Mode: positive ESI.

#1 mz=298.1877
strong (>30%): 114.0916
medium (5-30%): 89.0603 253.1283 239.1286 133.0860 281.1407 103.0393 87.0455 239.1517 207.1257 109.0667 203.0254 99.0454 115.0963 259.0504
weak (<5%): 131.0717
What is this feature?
Low-mass fragments fit 114.0916 C6H12NO+, 89.0603 C4H9O2+. Possible markers: 89.0603 (polyethylene glycol unit). Observed at 63 s.

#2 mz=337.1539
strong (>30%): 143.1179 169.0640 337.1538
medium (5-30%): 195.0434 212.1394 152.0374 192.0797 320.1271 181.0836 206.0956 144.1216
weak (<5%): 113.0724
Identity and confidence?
Low-mass fragments fit 143.1179 C7H15N2O+. Candidate ion formulas, none certain: C12H25N4O5S+ (score 0.54, explains 72%). The first would be C12H24N4O5S as [M+H]+. Observed at 64 s.

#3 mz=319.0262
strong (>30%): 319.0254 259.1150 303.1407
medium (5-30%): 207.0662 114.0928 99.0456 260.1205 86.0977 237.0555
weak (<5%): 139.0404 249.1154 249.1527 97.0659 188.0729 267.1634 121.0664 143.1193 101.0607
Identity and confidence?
Best ion formula, uncertain: C11H12KN4O3S+. Another ion of the same compound would help confirm this. Observed at 64 s.

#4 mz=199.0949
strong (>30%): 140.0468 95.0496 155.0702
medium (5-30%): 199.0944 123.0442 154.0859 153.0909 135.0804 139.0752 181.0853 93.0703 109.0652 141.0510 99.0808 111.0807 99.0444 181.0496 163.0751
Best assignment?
Losses from the precursor: H2O to 181.0853, CH2O2 to 153.0909, C2H4O2 to 139.0752. Best ion formula, uncertain: C8H16NaO4+. Another ion of the same compound would help confirm this. Observed at 66 s.

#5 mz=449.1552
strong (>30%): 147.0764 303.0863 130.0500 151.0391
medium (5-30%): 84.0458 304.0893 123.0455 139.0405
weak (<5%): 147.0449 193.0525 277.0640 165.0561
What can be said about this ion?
C21H25N2O9+; most likely C21H24N2O9 as [M+H]+. No structure assigned. Observed at 66 s.
Structure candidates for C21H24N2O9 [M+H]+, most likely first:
- NC(=O)CCC(NCc1c(O)cc(O)c2c1OC(c1ccc(O)c(O)c1)C(O)C2)C(=O)O (in silico) (0.15)
- none of these (0.85)

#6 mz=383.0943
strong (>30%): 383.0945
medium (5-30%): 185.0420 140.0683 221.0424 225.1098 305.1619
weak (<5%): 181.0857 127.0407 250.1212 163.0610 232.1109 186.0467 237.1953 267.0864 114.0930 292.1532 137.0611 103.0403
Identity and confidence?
Losses from the precursor: C6H10O5 to 221.0424. [M+Na]+ of C15H20O10; a weak lead is COc1cc(C(=O)OC2OC(CO)C(O)C(O)C2O)cc(O)c1OC or something close to it. Observed at 67 s.

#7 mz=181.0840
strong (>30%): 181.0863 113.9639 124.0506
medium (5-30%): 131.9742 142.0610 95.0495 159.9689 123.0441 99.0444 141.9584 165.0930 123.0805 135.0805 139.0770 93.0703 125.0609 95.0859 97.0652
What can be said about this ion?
C10H13O3+; most likely C10H12O3 as [M+H]+. No structure assigned. Observed at 68 s.

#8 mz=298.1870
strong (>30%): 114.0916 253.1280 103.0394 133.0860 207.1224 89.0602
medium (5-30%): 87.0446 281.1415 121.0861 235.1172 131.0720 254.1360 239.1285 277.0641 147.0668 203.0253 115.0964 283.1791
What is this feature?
Best ion formula, uncertain: C12H28NO7+. This scan alone may not settle the call. Observed at 68 s.

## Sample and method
Listed for the study as a whole: Homo sapiens, environmental samples
Instrument: Orbitrap (Q-Exactive)
Preparation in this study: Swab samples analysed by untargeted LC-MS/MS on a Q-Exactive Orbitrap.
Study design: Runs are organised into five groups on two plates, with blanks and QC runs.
This injection: material: swab
